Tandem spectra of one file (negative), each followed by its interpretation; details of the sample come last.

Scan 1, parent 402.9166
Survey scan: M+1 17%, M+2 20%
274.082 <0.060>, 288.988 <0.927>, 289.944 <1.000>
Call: Reads as inorganic or metal-containing ion. Observed at 10.0 min. CE 35.

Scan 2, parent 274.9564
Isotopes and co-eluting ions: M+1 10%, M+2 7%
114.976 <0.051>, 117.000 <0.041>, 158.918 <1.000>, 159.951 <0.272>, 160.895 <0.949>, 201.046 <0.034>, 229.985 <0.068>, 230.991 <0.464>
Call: Reads as inorganic or metal-containing ion. Observed at 9.8 min. CE 35.

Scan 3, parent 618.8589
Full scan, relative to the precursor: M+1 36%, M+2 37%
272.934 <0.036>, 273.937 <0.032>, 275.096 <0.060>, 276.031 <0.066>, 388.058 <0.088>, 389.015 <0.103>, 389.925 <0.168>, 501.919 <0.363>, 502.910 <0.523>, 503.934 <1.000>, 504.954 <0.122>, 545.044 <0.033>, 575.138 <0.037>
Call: Reads as inorganic or metal-containing ion. Observed at 10.0 min. CE 35.

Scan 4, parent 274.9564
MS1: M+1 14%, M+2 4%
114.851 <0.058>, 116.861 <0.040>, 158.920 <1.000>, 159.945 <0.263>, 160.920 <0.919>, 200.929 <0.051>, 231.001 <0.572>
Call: Reads as inorganic or metal-containing ion. Observed at 9.8 min. CE 35.

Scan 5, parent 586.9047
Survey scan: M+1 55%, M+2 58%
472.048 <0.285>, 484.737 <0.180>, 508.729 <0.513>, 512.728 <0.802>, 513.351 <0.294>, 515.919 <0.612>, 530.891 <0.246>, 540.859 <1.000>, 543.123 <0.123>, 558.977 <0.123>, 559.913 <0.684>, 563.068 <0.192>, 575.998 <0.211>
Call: Reads as inorganic or metal-containing ion. Observed at 10.0 min. CE 35.

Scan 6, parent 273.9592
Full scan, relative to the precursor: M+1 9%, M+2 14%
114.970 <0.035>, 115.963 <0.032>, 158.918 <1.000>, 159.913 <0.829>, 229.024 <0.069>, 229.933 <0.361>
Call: Reads as inorganic or metal-containing ion. A better scan would help confirm this. Observed at 9.9 min. CE 35.

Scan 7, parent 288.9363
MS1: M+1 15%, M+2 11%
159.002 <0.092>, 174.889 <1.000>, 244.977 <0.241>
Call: Reads as inorganic or metal-containing ion. Observed at 9.9 min. CE 35.

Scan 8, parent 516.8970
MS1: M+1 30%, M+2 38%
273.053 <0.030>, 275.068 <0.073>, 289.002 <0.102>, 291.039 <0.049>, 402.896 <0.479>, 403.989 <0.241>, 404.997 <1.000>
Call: Reads as inorganic or metal-containing ion. A better scan would help confirm this. Observed at 9.9 min. CE 35.

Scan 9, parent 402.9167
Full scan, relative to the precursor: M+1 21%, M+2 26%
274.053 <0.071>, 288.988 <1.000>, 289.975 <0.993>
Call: Reads as inorganic or metal-containing ion. Observed at 10.0 min. CE 35.

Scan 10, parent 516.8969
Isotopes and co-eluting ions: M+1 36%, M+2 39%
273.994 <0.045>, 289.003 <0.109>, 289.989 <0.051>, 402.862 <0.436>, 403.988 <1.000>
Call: Reads as inorganic or metal-containing ion. Observed at 9.9 min. CE 35.

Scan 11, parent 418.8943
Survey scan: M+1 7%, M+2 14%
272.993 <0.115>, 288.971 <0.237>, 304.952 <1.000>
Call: Reads as inorganic or metal-containing ion. Observed at 10.1 min. CE 35.

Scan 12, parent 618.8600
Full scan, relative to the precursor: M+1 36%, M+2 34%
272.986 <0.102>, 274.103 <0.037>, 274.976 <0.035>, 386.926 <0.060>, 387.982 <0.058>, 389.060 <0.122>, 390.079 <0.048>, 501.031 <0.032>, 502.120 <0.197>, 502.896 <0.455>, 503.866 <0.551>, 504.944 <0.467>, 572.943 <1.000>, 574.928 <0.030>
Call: Reads as inorganic or metal-containing ion. Observed at 10.1 min. CE 35.

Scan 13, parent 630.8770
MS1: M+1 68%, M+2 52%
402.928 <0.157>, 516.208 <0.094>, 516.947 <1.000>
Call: Reads as inorganic or metal-containing ion. A better scan would help confirm this. Observed at 9.9 min. CE 35.

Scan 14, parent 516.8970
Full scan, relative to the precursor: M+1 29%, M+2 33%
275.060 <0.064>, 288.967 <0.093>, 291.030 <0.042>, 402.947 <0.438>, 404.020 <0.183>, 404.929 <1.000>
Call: Reads as inorganic or metal-containing ion. Observed at 9.9 min. CE 35.

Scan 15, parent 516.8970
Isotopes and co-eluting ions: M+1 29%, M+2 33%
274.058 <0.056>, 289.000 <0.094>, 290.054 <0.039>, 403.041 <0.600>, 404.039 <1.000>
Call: Reads as inorganic or metal-containing ion. A better scan would help confirm this. Observed at 9.9 min. CE 35.

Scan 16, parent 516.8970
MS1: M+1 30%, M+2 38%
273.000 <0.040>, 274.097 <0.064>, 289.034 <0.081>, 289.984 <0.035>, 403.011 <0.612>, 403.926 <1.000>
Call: Reads as inorganic or metal-containing ion. A better scan would help confirm this. Observed at 9.9 min. CE 35.

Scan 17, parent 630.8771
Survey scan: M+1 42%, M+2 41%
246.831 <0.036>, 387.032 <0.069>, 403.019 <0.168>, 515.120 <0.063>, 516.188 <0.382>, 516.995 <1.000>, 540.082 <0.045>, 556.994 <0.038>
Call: Reads as inorganic or metal-containing ion. A better scan would help confirm this. Observed at 9.9 min. CE 35.

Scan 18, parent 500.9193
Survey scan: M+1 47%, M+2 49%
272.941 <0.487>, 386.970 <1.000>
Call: Reads as inorganic or metal-containing ion. Observed at 9.8 min. CE 35.

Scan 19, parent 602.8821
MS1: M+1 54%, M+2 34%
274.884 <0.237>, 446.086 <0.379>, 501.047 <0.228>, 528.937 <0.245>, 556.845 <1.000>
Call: Reads as inorganic or metal-containing ion. Observed at 10.0 min. CE 35.

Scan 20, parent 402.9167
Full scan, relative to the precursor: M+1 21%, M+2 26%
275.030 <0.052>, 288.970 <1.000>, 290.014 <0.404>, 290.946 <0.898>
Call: Reads as inorganic or metal-containing ion. A better scan would help confirm this. Observed at 10.1 min. CE 35.

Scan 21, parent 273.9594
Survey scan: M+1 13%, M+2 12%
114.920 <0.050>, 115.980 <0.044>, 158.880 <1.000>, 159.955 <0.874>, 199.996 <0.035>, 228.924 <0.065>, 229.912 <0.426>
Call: Reads as inorganic or metal-containing ion. Observed at 9.8 min. CE 35.

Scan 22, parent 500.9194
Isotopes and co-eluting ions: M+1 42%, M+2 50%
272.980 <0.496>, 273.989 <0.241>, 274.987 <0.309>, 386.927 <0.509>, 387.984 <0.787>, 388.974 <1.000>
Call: Reads as inorganic or metal-containing ion. Observed at 9.8 min. CE 35.

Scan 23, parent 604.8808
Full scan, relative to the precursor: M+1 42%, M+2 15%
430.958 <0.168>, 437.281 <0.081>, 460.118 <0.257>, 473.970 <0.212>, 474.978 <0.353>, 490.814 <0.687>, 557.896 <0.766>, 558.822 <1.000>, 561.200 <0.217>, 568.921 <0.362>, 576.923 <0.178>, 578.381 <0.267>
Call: Reads as inorganic or metal-containing ion. Observed at 10.0 min. CE 35.

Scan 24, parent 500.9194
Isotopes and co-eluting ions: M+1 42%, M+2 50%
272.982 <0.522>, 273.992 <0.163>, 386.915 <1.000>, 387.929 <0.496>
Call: Reads as inorganic or metal-containing ion. Observed at 9.8 min. CE 35.

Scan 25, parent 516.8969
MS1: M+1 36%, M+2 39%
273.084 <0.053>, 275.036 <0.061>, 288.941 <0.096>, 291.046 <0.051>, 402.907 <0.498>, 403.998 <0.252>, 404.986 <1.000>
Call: Reads as inorganic or metal-containing ion. Observed at 9.9 min. CE 35.

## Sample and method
Listed for the study as a whole: Petroselinum crispum, blank sample
Acquired on: LTQ-FT (Thermo Fisher Scientific)
Run details: organism: Petroselinum crispum; treatment: cultivation shelf grown, 15N labeled; tissue: shoot
Title: LC-MS analysis of parsley
Accession: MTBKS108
